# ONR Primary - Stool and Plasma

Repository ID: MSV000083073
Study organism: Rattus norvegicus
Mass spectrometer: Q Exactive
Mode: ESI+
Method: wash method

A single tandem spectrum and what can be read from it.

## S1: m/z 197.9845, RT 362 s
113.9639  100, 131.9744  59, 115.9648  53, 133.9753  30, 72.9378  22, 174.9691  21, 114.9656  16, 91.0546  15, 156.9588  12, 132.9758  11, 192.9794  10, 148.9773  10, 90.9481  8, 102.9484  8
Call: Reads as inorganic or metal-containing ion.
